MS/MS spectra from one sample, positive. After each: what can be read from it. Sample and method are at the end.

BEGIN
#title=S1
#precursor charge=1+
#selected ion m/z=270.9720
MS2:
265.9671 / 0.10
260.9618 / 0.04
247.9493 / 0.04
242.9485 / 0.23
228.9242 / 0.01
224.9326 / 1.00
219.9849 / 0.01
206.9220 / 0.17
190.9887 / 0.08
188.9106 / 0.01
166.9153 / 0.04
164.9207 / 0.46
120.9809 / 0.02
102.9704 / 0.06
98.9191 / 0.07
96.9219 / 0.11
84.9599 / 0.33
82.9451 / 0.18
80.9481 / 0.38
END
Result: Likely inorganic or metal-containing ion. Eluted at 36 s.

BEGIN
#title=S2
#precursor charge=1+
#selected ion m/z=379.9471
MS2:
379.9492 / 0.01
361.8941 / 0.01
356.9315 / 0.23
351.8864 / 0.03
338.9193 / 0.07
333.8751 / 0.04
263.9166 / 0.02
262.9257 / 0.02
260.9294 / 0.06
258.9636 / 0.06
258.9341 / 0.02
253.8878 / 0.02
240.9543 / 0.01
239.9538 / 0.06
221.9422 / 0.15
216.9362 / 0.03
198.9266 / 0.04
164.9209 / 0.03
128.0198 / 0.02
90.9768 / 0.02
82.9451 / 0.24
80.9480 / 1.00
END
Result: Likely inorganic or metal-containing ion. Eluted at 36 s.

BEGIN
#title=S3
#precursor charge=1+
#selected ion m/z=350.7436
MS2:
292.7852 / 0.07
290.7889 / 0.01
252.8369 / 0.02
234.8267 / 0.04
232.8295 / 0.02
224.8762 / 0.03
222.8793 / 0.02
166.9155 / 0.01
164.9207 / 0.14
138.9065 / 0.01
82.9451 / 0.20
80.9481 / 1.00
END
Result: Likely inorganic or metal-containing ion. Eluted at 40 s.

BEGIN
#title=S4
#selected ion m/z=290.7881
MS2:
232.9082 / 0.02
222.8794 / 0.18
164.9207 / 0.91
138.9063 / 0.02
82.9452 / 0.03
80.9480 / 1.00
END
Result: Likely inorganic or metal-containing ion. Eluted at 42 s.

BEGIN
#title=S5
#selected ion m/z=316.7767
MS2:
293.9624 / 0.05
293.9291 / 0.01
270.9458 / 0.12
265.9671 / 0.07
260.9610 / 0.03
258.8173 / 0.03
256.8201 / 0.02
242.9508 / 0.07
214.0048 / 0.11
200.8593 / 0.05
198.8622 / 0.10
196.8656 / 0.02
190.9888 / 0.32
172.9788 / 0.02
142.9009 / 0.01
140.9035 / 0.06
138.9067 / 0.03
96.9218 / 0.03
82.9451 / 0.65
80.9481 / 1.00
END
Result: Likely inorganic or metal-containing ion. Eluted at 42 s.

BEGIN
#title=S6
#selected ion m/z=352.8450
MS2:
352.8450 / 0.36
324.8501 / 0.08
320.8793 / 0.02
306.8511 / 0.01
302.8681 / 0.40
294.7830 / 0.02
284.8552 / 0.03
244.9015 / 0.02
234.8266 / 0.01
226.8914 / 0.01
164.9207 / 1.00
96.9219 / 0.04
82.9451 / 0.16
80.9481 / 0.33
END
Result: Likely inorganic or metal-containing ion. Eluted at 46 s.

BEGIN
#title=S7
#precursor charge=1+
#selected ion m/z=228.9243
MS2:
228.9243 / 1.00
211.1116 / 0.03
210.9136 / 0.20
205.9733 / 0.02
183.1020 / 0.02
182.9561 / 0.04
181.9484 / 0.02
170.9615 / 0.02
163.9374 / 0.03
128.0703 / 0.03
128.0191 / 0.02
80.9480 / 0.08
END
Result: Likely inorganic or metal-containing ion. Eluted at 47 s.

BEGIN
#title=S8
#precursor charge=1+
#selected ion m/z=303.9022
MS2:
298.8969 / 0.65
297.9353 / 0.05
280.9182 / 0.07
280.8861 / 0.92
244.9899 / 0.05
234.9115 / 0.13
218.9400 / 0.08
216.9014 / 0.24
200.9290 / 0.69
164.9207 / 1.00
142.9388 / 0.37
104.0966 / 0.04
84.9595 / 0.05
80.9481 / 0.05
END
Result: Likely inorganic or metal-containing ion. Eluted at 47 s.

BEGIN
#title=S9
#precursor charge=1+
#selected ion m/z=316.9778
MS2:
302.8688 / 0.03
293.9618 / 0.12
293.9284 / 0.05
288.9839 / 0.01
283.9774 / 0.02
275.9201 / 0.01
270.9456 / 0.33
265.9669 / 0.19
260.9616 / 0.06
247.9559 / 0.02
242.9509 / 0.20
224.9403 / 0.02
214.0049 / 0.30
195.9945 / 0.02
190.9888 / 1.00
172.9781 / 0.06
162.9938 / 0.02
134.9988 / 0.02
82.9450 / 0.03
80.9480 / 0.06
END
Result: Likely inorganic or metal-containing ion. Eluted at 48 s.

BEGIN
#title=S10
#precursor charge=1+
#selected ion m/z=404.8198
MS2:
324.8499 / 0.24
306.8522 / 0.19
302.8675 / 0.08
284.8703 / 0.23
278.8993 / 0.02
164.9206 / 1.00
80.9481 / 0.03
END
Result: Likely inorganic or metal-containing ion. Eluted at 49 s.

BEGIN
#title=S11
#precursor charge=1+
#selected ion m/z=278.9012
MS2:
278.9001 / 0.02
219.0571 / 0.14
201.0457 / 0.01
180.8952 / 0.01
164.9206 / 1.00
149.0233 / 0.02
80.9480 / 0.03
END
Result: Likely inorganic or metal-containing ion. Eluted at 51 s.

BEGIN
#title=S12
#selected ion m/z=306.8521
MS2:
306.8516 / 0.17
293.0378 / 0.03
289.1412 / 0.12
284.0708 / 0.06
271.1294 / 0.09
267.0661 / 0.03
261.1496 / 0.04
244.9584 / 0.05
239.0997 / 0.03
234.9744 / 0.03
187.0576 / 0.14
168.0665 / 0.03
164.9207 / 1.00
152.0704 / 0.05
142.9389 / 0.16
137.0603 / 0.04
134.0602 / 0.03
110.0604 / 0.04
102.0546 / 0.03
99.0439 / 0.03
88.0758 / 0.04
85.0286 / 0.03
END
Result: Likely inorganic or metal-containing ion. A better scan would help confirm this. Eluted at 52 s.

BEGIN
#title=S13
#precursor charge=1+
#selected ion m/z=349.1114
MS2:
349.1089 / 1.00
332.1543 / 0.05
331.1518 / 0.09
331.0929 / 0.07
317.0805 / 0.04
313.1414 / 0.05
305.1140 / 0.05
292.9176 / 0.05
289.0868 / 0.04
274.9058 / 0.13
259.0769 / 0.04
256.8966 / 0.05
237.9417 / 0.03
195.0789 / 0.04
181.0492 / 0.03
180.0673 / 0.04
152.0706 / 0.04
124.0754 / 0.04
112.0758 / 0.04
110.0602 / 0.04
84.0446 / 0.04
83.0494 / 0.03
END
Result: Tentative composition C12H22NaO10+. This ion alone may not settle the call. Eluted at 54 s.

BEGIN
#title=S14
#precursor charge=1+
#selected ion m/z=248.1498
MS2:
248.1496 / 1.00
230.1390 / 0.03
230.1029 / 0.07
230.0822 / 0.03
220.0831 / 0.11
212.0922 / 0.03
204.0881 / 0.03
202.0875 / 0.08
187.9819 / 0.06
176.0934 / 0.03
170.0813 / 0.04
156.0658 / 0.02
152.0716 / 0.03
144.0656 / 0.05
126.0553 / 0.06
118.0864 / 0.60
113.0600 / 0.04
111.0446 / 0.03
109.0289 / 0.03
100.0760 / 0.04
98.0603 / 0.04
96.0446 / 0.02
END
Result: Tentative formulas, best first: C11H22NO5+, score 0.62. Top candidate: [M+H]+ of C11H21NO5. Small ions: 144.0656 C6H10NO3+, 118.0864 C5H12NO2+, 100.0760 C5H10NO+. Eluted at 54 s.

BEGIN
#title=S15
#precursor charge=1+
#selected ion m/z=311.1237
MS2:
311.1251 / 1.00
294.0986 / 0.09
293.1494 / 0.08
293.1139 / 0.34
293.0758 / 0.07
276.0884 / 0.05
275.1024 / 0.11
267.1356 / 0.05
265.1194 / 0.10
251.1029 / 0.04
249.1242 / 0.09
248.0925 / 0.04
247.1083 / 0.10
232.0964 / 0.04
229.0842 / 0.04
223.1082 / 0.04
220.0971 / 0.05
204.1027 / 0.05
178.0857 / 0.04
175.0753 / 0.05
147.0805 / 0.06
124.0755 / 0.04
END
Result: Ion C14H19N2O6+, likely [M+H]+ of C14H18N2O6; structure open. Eluted at 77 s.

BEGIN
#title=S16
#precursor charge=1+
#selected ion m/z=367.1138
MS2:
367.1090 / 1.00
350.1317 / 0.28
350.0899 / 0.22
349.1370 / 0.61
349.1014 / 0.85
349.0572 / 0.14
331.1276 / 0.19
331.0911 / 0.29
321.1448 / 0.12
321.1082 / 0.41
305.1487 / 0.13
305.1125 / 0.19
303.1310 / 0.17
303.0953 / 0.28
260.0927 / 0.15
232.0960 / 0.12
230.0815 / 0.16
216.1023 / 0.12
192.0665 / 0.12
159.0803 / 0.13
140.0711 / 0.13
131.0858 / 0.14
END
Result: Neutral losses: CH2O2 to 321.1082. Small ions: 159.0803 C11H11O+, 140.0711 C7H10NO2+, 131.0858 C10H11+. Eluted at 93 s.

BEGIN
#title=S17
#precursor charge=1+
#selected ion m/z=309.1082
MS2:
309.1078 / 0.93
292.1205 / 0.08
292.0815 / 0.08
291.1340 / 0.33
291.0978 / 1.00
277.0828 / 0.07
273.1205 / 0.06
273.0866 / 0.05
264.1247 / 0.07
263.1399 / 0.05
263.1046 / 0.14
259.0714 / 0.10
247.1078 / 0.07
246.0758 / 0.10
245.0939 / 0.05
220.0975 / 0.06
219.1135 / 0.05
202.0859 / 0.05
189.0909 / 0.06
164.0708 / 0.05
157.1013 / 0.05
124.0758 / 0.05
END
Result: Ion C14H17N2O6+, likely [M+H]+ of C14H16N2O6; structure open. Eluted at 105 s.
Candidates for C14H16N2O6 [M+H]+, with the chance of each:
  Indicaxanthin, O=C([O-])C1=CC(=CC=[N+]2CCCC2C(=O)O)CC(C(=O)O)N1 (0.10)
  not listed (0.90)

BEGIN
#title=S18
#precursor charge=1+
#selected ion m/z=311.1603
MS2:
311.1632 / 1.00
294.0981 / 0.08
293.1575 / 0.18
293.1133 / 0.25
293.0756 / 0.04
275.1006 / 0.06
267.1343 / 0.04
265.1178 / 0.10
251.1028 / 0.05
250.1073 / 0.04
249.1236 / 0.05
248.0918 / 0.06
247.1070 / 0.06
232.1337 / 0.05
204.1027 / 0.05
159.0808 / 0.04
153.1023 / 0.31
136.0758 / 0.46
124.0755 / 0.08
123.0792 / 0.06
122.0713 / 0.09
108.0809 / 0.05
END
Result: Neutral losses: C2H6O to 265.1178, C8H13NO5 to 108.0809. Small ions: 153.1023 C8H13N2O+, 136.0758 C8H10NO+, 122.0713 C6H8N3+. Eluted at 113 s.

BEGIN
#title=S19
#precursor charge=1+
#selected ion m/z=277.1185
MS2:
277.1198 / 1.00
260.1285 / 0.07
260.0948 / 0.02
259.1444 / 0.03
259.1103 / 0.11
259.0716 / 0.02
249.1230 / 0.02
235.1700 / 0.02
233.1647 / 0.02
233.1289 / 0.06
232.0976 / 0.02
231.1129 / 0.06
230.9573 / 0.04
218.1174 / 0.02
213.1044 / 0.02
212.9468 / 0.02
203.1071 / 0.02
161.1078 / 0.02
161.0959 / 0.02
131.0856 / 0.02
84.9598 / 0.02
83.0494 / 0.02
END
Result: Ion C14H17N2O4+, likely [M+H]+ of C14H16N2O4; structure open. Eluted at 117 s.

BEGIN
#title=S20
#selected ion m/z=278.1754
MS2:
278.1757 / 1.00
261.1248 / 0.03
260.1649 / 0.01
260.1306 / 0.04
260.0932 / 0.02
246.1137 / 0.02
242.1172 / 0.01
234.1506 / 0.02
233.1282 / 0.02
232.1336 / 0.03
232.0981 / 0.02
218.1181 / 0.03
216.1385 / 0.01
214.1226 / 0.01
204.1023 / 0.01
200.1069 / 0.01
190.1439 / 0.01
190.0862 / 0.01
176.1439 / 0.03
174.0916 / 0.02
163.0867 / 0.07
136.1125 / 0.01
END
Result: Tentative composition C16H24NO3+. Eluted at 124 s.

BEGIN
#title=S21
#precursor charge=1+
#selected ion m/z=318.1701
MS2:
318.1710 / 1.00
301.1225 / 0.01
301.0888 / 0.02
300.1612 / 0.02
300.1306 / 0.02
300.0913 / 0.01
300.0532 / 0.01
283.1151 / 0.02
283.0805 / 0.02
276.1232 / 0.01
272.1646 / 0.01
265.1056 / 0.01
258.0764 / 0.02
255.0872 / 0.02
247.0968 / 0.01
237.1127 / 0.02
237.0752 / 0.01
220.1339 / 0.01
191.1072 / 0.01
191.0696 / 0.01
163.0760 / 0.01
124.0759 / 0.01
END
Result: Tentative composition C18H24NO4+. Eluted at 164 s.

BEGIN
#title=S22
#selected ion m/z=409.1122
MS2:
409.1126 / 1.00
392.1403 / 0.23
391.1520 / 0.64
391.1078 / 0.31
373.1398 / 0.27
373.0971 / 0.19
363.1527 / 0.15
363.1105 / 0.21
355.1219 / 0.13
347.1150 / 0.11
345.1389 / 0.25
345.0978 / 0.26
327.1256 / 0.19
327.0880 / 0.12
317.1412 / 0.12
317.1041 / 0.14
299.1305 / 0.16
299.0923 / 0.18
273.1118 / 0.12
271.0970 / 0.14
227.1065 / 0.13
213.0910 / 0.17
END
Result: Tentative composition C19H21O10+. A better scan would help confirm this. Eluted at 179 s.

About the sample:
Source given for the study: environmental samples
Acquired on: Q Exactive
Preparation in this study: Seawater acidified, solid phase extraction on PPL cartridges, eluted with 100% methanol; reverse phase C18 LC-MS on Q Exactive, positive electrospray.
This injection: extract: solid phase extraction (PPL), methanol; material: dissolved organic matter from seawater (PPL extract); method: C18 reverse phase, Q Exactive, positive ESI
Title: Lab ETNP 2017 and 2018
